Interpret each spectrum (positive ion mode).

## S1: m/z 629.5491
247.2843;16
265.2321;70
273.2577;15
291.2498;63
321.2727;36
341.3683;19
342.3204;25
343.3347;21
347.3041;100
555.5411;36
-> The ion is C41H73O4+. A better scan would help confirm this. Much of the strong signal is not assigned to this ion. Retention 52.1 min.

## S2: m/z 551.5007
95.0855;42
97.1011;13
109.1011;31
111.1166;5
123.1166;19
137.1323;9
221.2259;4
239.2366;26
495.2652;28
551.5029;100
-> The ion is C35H67O4+. Class: Glycerolipids. Retention 52.9 min.
Annotated peaks: m/z 95.0855 C7H11+; m/z 97.1011 C7H13+; m/z 109.1011 C8H13+; m/z 111.1166 C8H15+; m/z 123.1166 C9H15+; m/z 137.1323 C10H17+; m/z 221.2259 C16H29+; m/z 239.2366 C16H31O+; m/z 551.5029 C35H67O4+ (precursor)

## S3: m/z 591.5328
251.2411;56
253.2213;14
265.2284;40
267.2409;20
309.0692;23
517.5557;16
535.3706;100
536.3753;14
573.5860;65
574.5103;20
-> The ion is C38H71O4+. A better scan would help confirm this. Retention 52.9 min.

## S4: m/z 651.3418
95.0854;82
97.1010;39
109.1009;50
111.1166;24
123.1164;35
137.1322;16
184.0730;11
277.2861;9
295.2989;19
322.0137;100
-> Small ions: 137.1322 C10H17+, 123.1164 C9H15+, 111.1166 C8H15+, 109.1009 C8H13+, 97.1010 C7H13+, 95.0854 C7H11+. Retention 53.0 min.

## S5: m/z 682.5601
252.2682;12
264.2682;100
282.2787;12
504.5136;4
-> Tentatively the lipid HexCer 34:1;O2 (C40H77NO8, [M+H-H2O]+). Retention 53.6 min.
Annotated peaks: m/z 252.2682 C17H34N+; m/z 264.2682 C18H34N+; m/z 282.2787 C18H36NO+

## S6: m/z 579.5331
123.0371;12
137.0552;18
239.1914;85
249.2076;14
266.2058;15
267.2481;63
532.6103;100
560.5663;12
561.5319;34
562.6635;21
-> The ion is C37H71O4+. A better scan would help confirm this. Retention 53.8 min.

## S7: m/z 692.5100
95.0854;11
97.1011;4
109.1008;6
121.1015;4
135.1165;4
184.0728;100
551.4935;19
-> Losses from the precursor: C2H8NO4P to 551.4935. Small ions: 109.1008 C8H13+, 95.0854 C7H11+. Retention 53.9 min.

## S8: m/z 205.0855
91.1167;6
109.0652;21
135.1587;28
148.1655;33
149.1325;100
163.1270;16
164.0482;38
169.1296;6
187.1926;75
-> Best ion formula, uncertain: C12H13O3+. Much of the strong signal is not assigned to this ion. Retention 54.0 min.

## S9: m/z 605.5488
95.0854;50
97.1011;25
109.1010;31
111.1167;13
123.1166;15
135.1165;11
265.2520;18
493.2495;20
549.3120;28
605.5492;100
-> Best ion formula, uncertain: C39H73O4+. Retention 54.0 min.
Annotated peaks: m/z 95.0854 C7H11+; m/z 97.1011 C7H13+; m/z 109.1010 C8H13+; m/z 111.1167 C8H15+; m/z 123.1166 C9H15+; m/z 135.1165 C10H15+; m/z 265.2520 C18H33O+; m/z 605.5492 C39H73O4+ (precursor)

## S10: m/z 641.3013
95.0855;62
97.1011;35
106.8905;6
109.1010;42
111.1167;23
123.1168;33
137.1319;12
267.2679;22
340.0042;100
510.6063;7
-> Small ions: 137.1319 C10H17+, 123.1168 C9H15+, 111.1167 C8H15+, 109.1010 C8H13+, 97.1011 C7H13+, 95.0855 C7H11+. Retention 54.1 min.

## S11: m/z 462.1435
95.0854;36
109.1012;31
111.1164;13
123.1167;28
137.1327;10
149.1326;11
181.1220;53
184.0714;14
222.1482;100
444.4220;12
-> Small ions: 149.1326 C11H17+, 137.1327 C10H17+, 123.1167 C9H15+, 111.1164 C8H15+, 109.1012 C8H13+, 95.0854 C7H11+. Retention 54.9 min.

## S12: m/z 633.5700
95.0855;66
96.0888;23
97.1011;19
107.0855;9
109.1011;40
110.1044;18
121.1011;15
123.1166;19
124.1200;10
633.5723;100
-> Small ions: 123.1166 C9H15+, 121.1011 C9H13+, 109.1011 C8H13+, 107.0855 C8H11+, 97.1011 C7H13+, 95.0855 C7H11+. Retention 55.0 min.

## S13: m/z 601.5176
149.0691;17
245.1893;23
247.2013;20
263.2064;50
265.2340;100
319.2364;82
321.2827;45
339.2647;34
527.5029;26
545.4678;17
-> Best ion formula, uncertain: C39H69O4+. Much of the strong signal is not assigned to this ion. Retention 55.3 min.

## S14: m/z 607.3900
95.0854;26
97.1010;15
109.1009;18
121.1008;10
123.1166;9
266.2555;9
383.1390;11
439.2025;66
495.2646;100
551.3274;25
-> C38H56O4P+; most likely C38H55O4P as [M+H]+. No structure assigned. Retention 55.3 min.
Annotated peaks: m/z 95.0854 C7H11+; m/z 97.1010 C7H13+; m/z 109.1009 C8H13+; m/z 121.1008 C9H13+; m/z 123.1166 C9H15+; m/z 383.1390 C22H24O4P+; m/z 439.2025 C26H32O4P+; m/z 495.2646 C30H40O4P+; m/z 551.3274 C34H48O4P+ (C4H8 lost)
Chance of each structure for C38H55O4P [M+H]+: CC(C)(C)c1ccc(OP(=O)(Oc2ccc(C(C)(C)C)cc2C(C)(C)C)Oc2ccc(C(C)(C)C)cc2C(C)(C)C)cc1 (in silico) 0.15; (2-tert-butylphenyl) bis(2,4-ditert-butylphenyl) phosphate, CC(C)(C)c1ccc(OP(=O)(Oc2ccccc2C(C)(C)C)Oc2ccc(C(C)(C)C)cc2C(C)(C)C)c(C(C)(C)C)c1 0.06; not listed 0.79

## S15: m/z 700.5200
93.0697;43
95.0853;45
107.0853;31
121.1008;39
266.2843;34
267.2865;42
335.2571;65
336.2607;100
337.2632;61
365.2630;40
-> Small ions: 121.1008 C9H13+, 107.0853 C8H11+, 95.0853 C7H11+, 93.0697 C7H9+. Retention 55.5 min.

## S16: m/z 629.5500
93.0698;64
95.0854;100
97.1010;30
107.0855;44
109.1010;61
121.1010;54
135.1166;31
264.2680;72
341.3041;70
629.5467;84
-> Small ions: 135.1166 C10H15+, 121.1010 C9H13+, 109.1010 C8H13+, 107.0855 C8H11+, 97.1010 C7H13+, 95.0854 C7H11+, 93.0698 C7H9+. Retention 55.6 min.

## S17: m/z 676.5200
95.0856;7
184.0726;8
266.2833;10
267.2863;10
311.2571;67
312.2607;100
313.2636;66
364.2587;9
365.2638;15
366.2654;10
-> Small ions: 95.0856 C7H11+. Retention 55.8 min.

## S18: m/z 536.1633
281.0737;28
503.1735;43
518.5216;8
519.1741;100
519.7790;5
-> Likely siloxane background ion. A better scan would help confirm this. Retention 56.3 min.

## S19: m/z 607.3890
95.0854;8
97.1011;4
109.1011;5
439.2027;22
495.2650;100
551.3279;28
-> C38H56O4P+; most likely C38H55O4P as [M+H]+. No structure assigned. Retention 56.4 min.
Annotated peaks: m/z 95.0854 C7H11+; m/z 97.1011 C7H13+; m/z 109.1011 C8H13+; m/z 439.2027 C26H32O4P+; m/z 495.2650 C30H40O4P+; m/z 551.3279 C34H48O4P+ (C4H8 lost)
Chance of each structure for C38H55O4P [M+H]+: CC(C)(C)c1ccc(OP(=O)(Oc2ccc(C(C)(C)C)cc2C(C)(C)C)Oc2ccc(C(C)(C)C)cc2C(C)(C)C)cc1 (in silico) 0.15; (2-tert-butylphenyl) bis(2,4-ditert-butylphenyl) phosphate, CC(C)(C)c1ccc(OP(=O)(Oc2ccccc2C(C)(C)C)Oc2ccc(C(C)(C)C)cc2C(C)(C)C)c(C(C)(C)C)c1 0.06; not listed 0.79

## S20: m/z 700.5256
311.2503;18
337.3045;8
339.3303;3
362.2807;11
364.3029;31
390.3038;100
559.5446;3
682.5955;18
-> C39H75NO7P+; most likely C39H74NO7P as [M+H]+. No structure assigned. A better scan would help confirm this. Retention 56.5 min.
Annotated peaks: m/z 362.2807 C19H41NO3P+

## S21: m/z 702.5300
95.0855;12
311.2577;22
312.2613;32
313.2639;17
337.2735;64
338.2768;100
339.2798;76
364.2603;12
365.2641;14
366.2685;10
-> Small ions: 95.0855 C7H11+. Retention 56.6 min.

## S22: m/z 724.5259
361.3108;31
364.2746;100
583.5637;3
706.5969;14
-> The ion is C41H75NO7P+. A better scan would help confirm this. Retention 56.7 min.
Annotated peaks: m/z 361.3108 C24H41O2+

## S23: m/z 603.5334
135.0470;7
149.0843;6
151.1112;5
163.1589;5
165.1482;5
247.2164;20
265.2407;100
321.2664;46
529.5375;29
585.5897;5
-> The ion is C39H71O4+. A better scan would help confirm this. Much of the strong signal is not assigned to this ion. Retention 57.0 min.

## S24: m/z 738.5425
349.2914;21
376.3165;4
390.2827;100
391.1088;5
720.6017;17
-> Best ion formula, uncertain: C42H77NO7P+. Retention 57.2 min.

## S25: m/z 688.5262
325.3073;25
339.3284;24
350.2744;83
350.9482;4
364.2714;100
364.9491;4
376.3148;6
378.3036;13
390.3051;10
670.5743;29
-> The ion is C38H75NO7P+. A better scan would help confirm this. Retention 57.2 min.

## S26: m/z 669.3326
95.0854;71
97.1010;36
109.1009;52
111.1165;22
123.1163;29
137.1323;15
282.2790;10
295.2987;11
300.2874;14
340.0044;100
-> Small ions: 137.1323 C10H17+, 123.1163 C9H15+, 111.1165 C8H15+, 109.1009 C8H13+, 97.1010 C7H13+, 95.0854 C7H11+. Retention 57.3 min.

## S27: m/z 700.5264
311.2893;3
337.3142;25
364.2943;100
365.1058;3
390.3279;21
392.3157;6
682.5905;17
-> The ion is C39H75NO7P+. A better scan would help confirm this. Retention 57.5 min.

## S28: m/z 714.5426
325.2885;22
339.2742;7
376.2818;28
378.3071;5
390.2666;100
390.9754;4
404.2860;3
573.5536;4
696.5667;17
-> The ion is C40H77NO7P+. Class: Glycerophospholipids. A better scan would help confirm this. Retention 57.5 min.
Annotated peaks: m/z 325.2885 C24H37+

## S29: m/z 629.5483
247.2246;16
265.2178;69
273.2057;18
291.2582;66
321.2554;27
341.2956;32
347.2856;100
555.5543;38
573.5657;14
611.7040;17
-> The ion is C41H73O4+. A better scan would help confirm this. Retention 57.8 min.

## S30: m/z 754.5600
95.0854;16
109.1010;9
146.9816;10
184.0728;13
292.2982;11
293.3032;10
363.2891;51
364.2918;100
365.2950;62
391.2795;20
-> Small ions: 109.1010 C8H13+, 95.0854 C7H11+. Retention 57.8 min.

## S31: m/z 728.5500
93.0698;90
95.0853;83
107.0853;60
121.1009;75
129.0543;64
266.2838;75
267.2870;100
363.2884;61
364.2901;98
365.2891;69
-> Small ions: 129.0543 C6H9O3+, 121.1009 C9H13+, 107.0853 C8H11+, 95.0853 C7H11+, 93.0698 C7H9+. Retention 58.1 min.

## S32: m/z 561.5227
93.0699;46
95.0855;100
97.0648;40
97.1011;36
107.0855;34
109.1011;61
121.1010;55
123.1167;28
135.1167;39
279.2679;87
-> C37H69O3+; most likely C37H68O3 as [M+H]+. No structure assigned. Retention 58.3 min.
Annotated peaks: m/z 93.0699 C7H9+; m/z 95.0855 C7H11+; m/z 97.0648 C6H9O+; m/z 97.1011 C7H13+; m/z 107.0855 C8H11+; m/z 109.1011 C8H13+; m/z 121.1010 C9H13+; m/z 123.1167 C9H15+; m/z 135.1167 C10H15+; m/z 279.2679 C19H35O+

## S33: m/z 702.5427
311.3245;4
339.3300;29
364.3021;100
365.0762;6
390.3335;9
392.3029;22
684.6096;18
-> The ion is C39H77NO7P+. A better scan would help confirm this. Retention 59.2 min.

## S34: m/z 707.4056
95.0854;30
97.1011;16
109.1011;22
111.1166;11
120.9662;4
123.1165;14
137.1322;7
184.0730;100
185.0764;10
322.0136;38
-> Small ions: 137.1322 C10H17+, 123.1165 C9H15+, 111.1166 C8H15+, 109.1011 C8H13+, 97.1011 C7H13+, 95.0854 C7H11+. Retention 59.3 min.

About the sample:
Species: Homo sapiens
Acquired on: LTQ Orbitrap Velos
Preparation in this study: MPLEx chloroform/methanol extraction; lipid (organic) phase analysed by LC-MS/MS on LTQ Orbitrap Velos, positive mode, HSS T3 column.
Study design: Primary human airway epithelial cells were infected with icMERS-CoV or mock-infected and collected over a time course (0 to 48 h) for lipidomics. The design allows comparison of infected versus mock cells at matched time points.
Material: primary human airway epithelial cells
Treatment: icMERS-CoV infection
Extract: MPLEx chloroform/methanol, organic phase
Method: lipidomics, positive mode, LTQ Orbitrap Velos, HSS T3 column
Time: 0 h
Study: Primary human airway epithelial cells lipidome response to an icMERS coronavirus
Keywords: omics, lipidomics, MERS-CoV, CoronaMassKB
